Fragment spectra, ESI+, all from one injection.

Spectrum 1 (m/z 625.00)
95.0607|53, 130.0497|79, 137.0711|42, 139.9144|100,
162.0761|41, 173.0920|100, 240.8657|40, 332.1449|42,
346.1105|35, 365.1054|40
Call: Likely inorganic or metal-containing ion. This scan alone may not settle the call. Retention 0.4 min.

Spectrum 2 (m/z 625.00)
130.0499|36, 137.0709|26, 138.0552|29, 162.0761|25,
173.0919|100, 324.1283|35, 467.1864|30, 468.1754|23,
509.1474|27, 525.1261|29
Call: Likely inorganic or metal-containing ion. This scan alone may not settle the call. Retention 0.5 min.

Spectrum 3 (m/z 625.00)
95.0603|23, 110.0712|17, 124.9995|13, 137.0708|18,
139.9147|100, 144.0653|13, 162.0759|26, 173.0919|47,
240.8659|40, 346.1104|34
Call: Likely inorganic or metal-containing ion. This scan alone may not settle the call. Retention 0.4 min.

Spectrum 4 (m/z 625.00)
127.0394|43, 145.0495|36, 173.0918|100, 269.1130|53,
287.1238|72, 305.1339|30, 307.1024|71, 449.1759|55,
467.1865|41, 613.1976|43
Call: Likely inorganic or metal-containing ion. This scan alone may not settle the call. Retention 0.5 min.

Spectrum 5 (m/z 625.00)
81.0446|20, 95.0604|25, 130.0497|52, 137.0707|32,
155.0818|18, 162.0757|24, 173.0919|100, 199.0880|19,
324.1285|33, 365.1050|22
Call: Likely inorganic or metal-containing ion. This scan alone may not settle the call. Retention 0.5 min.

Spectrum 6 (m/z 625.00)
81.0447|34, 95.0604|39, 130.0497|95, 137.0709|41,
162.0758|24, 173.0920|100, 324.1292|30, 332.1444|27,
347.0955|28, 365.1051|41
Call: Likely inorganic or metal-containing ion. This scan alone may not settle the call. Retention 0.4 min.

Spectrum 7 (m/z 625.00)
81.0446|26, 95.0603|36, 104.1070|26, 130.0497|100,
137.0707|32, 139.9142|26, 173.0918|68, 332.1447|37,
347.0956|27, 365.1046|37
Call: Likely inorganic or metal-containing ion. This scan alone may not settle the call. Retention 0.4 min.

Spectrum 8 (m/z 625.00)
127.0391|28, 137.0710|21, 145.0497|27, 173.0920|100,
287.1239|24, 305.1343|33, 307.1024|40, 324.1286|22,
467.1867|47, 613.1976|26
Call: Likely inorganic or metal-containing ion. This scan alone may not settle the call. Retention 0.5 min.

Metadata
Source given for the study: cover crops
Preparation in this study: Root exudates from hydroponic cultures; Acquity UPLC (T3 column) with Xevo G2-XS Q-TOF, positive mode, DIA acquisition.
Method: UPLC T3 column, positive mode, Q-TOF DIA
Setting: hydroponic
Material: root exudate
Project: CoverCrop RootExudates LCMS/MS DIA
Tags: cover crops, root exudates
